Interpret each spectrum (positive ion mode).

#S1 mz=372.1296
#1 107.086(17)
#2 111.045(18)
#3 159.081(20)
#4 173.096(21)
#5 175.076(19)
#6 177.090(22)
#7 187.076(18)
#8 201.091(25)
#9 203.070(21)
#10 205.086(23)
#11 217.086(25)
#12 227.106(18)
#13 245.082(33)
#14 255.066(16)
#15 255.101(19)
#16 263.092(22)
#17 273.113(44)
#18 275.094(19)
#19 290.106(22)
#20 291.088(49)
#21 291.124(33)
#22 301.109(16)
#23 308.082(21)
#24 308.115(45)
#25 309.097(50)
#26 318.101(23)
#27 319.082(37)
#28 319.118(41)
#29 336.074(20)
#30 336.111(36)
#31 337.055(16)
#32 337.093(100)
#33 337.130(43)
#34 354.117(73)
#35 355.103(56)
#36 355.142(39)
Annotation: Ion formula C16H22NO9+; adduct and structure open. It comes off at 173 s.

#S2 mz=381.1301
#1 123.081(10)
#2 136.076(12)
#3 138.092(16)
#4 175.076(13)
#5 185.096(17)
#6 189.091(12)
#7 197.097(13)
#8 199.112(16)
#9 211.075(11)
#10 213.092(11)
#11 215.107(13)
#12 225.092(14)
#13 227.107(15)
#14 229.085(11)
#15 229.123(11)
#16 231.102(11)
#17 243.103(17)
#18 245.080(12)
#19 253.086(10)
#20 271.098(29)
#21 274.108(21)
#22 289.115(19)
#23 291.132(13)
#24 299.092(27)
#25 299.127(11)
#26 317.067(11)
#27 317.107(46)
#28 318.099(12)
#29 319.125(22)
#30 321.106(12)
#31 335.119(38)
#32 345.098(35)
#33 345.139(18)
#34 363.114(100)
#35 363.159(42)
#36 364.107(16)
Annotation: By mass alone: 138.092 C8H12NO+, 136.076 C8H10NO+, 123.081 C8H11O+. It comes off at 176 s.

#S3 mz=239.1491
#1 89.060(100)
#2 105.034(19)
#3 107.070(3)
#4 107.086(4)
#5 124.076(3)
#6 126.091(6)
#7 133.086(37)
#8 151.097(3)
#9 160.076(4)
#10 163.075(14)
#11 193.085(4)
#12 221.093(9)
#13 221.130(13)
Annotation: Likely pentaethylene glycol, OCCOCCOCCOCCOCCO (C10H22O6, [M+H]+). Likely class: Organooxygen compounds. (p = 0.81). It comes off at 168 s.
Peak assignments: 89.060 = C4H9O2+ (*CCOCCO); 105.034 = C7H5O+; 133.086 = C6H13O3+ (*CCOCCOCCO)
Candidates for C10H22O6 [M+H]+, with the chance of each: 0.81 pentaethylene glycol, OCCOCCOCCOCCOCCO; 0.19 not listed

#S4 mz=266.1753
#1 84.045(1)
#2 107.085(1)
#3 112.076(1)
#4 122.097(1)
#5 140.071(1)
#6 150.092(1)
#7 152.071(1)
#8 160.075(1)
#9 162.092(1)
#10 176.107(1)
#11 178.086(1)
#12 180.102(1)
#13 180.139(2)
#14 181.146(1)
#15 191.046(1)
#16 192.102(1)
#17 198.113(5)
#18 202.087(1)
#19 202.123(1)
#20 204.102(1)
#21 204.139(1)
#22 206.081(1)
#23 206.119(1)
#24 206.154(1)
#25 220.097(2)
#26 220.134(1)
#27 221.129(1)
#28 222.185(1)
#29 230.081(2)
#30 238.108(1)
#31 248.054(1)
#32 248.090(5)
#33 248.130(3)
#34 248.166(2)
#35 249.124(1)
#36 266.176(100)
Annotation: Ion C15H24NO3+, likely [M+H]+ of C15H23NO3; structure open. This scan alone may not settle the call. (p = 0.84). It comes off at 160 s.
Peak assignments: 84.045 = C4H6NO+; 107.085 = C8H11+; 112.076 = C6H10NO+; 122.097 = C8H12N+; 140.071 = C7H10NO2+; 150.092 = C9H12NO+; 152.071 = C8H10NO2+; 162.092 = C10H12NO+; 176.107 = C11H14NO+; 178.086 = C10H12NO2+; 180.102 = C10H14NO2+; 180.139 = C11H18NO+; 192.102 = C11H14NO2+; 198.113 = C10H16NO3+; 202.123 = C13H16NO+; 204.102 = C12H14NO2+; 204.139 = C13H18NO+; 206.119 = C12H16NO2+; 206.154 = C13H20NO+; 220.134 = C13H18NO2+; 222.185 = C14H24NO+; 248.166 = C15H22NO2+; 266.176 = C15H24NO3+ (precursor)
Candidates for C15H23NO3 [M+H]+, with the chance of each: 0.15 Etilefrine pivalate, CCNCC(O)c1cccc(OC(=O)C(C)(C)C)c1; 0.03 8-(4-methoxyanilino)octanoic acid, COc1ccc(NCCCCCCCC(=O)O)cc1 (in silico); 0.82 not listed

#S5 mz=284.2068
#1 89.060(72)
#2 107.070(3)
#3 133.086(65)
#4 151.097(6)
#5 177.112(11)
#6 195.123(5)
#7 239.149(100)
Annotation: Tentatively 3,6,9,12,15-Pentaoxaheptadecan-1-ol, CCOCCOCCOCCOCCOCCO (C12H26O6, [M+NH4]+). Likely class: Organooxygen compounds. (p = 0.55). It comes off at 162 s.
Peak assignments: 89.060 = C4H9O2+; 133.086 = C6H13O3+; 151.097 = C6H15O4+; 195.123 = C8H19O5+; 239.149 = C10H23O6+
Candidates for C12H26O6 [M+NH4]+, with the chance of each: 0.55 3,6,9,12,15-Pentaoxaheptadecan-1-ol, CCOCCOCCOCCOCCOCCO; 0.45 not listed

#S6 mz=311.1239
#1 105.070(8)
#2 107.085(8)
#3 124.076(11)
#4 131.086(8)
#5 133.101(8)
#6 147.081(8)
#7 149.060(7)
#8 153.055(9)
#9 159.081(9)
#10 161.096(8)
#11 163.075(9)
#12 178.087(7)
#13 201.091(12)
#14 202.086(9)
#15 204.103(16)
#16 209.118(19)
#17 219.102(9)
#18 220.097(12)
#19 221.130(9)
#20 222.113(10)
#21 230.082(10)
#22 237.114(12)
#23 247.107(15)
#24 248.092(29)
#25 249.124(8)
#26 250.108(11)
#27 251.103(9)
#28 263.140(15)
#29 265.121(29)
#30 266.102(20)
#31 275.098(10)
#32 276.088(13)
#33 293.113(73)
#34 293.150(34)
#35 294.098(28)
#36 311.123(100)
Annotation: Ion C14H19N2O6+, likely [M+H]+ of C14H18N2O6; structure open. (p = 0.74). It comes off at 161 s.
Peak assignments: 105.070 = C8H9+; 107.085 = C8H11+; 124.076 = C7H10NO+; 131.086 = C10H11+; 133.101 = C10H13+; 147.081 = C10H11O+; 149.060 = C9H9O2+; 153.055 = C8H9O3+; 159.081 = C11H11O+; 161.096 = C11H13O+; 163.075 = C10H11O2+; 178.087 = C10H12NO2+; 201.091 = C13H13O2+; 202.086 = C12H12NO2+; 204.103 = C12H14NO2+; 209.118 = C12H17O3+; 219.102 = C13H15O3+; 220.097 = C12H14NO3+; 221.130 = C12H17N2O2+; 222.113 = C12H16NO3+; 230.082 = C13H12NO3+; 247.107 = C13H15N2O3+; 248.092 = C13H14NO4+; 249.124 = C13H17N2O3+; 250.108 = C13H16NO4+; 251.103 = C12H15N2O4+; 266.102 = C13H16NO5+; 276.088 = C14H14NO5+; 293.113 = C14H17N2O5+; 294.098 = C14H16NO6+; 311.123 = C14H19N2O6+ (precursor)

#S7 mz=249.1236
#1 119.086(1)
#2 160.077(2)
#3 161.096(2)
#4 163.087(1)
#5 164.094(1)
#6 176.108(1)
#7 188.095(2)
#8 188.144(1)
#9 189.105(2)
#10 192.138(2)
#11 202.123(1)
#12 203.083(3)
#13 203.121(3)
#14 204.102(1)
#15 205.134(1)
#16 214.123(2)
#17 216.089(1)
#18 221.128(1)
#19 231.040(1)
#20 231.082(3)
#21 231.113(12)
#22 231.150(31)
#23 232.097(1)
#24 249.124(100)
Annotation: Ion formula C13H17N2O3+; adduct and structure open. It comes off at 170 s.

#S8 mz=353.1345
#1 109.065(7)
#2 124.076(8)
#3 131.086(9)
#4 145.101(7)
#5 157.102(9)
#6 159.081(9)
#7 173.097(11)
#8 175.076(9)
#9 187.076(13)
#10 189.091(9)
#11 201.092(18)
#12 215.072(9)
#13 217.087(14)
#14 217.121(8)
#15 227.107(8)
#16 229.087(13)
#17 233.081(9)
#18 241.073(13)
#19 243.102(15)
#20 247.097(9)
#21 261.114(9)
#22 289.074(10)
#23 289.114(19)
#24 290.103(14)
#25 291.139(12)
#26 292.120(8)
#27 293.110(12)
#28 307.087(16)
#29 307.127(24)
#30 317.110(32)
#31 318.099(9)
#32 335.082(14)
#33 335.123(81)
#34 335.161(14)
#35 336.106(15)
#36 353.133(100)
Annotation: Tentative composition C16H21N2O7+. It comes off at 170 s.

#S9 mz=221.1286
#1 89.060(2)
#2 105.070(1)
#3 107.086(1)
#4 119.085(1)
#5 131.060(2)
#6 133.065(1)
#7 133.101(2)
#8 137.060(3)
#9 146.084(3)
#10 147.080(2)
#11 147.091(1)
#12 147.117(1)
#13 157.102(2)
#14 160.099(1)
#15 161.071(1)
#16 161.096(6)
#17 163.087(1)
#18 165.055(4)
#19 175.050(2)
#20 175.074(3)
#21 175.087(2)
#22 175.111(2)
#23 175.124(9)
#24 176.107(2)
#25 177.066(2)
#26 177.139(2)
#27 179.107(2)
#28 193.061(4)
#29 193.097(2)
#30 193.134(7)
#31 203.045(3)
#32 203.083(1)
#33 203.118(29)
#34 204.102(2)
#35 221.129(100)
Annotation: Ion C12H17N2O2+, likely [M+H]+ of C12H16N2O2; structure open. (p = 0.73). It comes off at 164 s.
Peak assignments: 105.070 = C8H9+; 119.085 = C9H11+; 131.060 = C8H7N2+; 133.101 = C10H13+; 137.060 = C8H9O2+; 146.084 = C9H10N2+•; 147.080 = C10H11O+; 161.071 = C9H9N2O+; 161.096 = C11H13O+; 163.087 = C9H11N2O+; 175.087 = C10H11N2O+; 175.124 = C11H15N2+; 176.107 = C11H14NO+; 177.066 = C9H9N2O2+; 177.139 = C11H17N2+; 179.107 = C11H15O2+; 193.097 = C10H13N2O2+; 193.134 = C11H17N2O+; 203.118 = C12H15N2O+; 204.102 = C12H14NO2+; 221.129 = C12H17N2O2+ (precursor)

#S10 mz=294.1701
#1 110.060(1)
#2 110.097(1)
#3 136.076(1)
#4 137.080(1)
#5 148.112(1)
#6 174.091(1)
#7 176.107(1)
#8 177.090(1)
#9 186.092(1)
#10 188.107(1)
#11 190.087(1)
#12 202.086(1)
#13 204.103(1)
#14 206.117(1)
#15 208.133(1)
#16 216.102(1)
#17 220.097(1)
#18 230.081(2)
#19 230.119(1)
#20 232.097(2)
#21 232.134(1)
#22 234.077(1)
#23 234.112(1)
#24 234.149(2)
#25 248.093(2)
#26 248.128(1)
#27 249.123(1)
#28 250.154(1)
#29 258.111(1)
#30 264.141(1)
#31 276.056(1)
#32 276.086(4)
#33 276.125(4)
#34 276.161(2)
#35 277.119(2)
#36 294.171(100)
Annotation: Tentative composition C16H24NO4+. (p = 0.79). It comes off at 163 s.
Peak assignments: 110.060 = C6H8NO+; 110.097 = C7H12N+; 136.076 = C8H10NO+; 148.112 = C10H14N+; 174.091 = C11H12NO+; 176.107 = C11H14NO+; 188.107 = C12H14NO+; 190.087 = C11H12NO2+; 204.103 = C12H14NO2+; 206.117 = C12H16NO2+; 208.133 = C12H18NO2+; 216.102 = C13H14NO2+; 220.097 = C12H14NO3+; 230.119 = C14H16NO2+; 232.097 = C13H14NO3+; 232.134 = C14H18NO2+; 234.112 = C13H16NO3+; 234.149 = C14H20NO2+; 248.128 = C14H18NO3+; 276.161 = C16H22NO3+; 294.171 = C16H24NO4+ (precursor)

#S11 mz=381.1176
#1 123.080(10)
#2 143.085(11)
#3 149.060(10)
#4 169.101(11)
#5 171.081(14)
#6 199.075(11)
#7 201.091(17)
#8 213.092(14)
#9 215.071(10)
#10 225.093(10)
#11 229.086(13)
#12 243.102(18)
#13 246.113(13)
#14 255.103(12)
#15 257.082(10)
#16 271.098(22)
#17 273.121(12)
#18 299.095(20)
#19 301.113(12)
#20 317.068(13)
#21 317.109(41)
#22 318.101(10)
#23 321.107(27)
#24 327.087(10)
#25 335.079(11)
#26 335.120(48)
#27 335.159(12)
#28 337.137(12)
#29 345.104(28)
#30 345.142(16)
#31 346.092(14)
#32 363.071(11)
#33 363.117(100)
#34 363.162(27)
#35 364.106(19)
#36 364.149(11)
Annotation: Mass differences fit HCl to 345.142, 3 H2O to 327.087. By mass alone: 169.101 C13H13+, 123.080 C8H11O+. It comes off at 160 s.

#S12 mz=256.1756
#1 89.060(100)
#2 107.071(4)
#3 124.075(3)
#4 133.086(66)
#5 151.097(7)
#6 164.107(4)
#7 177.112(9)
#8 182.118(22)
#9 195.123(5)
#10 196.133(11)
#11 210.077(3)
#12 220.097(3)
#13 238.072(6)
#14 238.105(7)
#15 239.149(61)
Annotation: Likely pentaethylene glycol, OCCOCCOCCOCCOCCO (C10H22O6, [M+NH4]+). Likely class: Organooxygen compounds. (p = 0.88). It comes off at 166 s.
Peak assignments: 89.060 = C4H9O2+ (*CCOCCO); 107.071 = C4H11O3+ (*OCCOCCO); 133.086 = C6H13O3+ (*CCOCCOCCO); 151.097 = C6H15O4+ (*OCCOCCOCCO); 177.112 = C8H17O4+ (*CCOCCOCCOCCO); 195.123 = C8H19O5+ (*OCCOCCOCCOCCO); 239.149 = C10H23O6+
Candidates for C10H22O6 [M+NH4]+, with the chance of each: 0.88 pentaethylene glycol, OCCOCCOCCOCCOCCO; 0.12 not listed

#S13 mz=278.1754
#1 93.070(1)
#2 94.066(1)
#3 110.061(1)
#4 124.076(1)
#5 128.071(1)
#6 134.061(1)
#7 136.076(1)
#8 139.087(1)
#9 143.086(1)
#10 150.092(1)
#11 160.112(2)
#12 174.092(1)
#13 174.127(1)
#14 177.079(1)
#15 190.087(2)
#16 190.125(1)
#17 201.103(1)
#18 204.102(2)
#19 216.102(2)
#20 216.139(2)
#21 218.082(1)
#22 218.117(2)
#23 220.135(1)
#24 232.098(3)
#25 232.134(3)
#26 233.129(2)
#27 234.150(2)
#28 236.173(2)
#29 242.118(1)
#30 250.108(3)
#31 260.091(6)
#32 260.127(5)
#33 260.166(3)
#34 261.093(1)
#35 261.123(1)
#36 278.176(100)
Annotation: Tentative composition C16H24NO3+. It comes off at 172 s.

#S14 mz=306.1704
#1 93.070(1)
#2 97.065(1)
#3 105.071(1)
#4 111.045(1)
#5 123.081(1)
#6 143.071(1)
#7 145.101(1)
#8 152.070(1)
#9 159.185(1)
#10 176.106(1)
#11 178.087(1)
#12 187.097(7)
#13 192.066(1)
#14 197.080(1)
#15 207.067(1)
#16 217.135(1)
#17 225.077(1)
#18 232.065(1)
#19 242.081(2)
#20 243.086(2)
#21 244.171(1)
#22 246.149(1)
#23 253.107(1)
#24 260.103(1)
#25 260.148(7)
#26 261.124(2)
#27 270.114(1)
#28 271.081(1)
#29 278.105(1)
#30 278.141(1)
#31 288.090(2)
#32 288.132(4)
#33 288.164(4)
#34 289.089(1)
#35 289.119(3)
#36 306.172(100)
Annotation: Tentative composition C17H24NO4+. It comes off at 171 s.

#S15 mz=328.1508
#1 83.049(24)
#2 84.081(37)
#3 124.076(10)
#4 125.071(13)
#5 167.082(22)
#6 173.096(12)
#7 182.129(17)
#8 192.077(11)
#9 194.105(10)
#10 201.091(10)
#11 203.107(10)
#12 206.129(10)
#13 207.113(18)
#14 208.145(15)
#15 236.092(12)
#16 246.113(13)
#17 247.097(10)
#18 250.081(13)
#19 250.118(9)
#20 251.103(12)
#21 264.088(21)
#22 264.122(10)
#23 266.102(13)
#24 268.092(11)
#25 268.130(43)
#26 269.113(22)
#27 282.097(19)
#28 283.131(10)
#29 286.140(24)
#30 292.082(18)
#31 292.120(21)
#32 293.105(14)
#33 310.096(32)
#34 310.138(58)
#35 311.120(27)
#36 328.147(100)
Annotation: Mass differences fit C2H2O to 286.140, C2H4O2 to 268.130, C8H13NO5 to 125.071. By mass alone: 173.096 C12H13O+, 167.082 C8H11N2O2+, 125.071 C6H9N2O+, 124.076 C7H10NO+, 84.081 C5H10N+, 83.049 C5H7O+. It comes off at 171 s.

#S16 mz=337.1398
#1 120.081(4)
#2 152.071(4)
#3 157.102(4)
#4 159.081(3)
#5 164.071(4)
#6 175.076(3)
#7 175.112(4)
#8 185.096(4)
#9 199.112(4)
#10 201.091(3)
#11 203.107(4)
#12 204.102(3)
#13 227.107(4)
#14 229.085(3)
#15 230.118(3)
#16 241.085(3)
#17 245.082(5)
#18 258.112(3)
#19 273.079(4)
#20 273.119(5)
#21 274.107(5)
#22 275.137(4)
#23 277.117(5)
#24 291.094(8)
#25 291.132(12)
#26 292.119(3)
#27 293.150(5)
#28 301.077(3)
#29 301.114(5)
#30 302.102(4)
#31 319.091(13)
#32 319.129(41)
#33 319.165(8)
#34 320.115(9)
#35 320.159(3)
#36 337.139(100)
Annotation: Tentative composition C16H21N2O6+. It comes off at 174 s.

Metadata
Source given for the study: environmental samples
Acquired on: Q Exactive
Method: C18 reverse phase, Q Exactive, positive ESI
Extract: solid phase extraction (PPL), methanol
Material: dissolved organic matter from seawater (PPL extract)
Study: Lab ETNP 2017 and 2018
MassIVE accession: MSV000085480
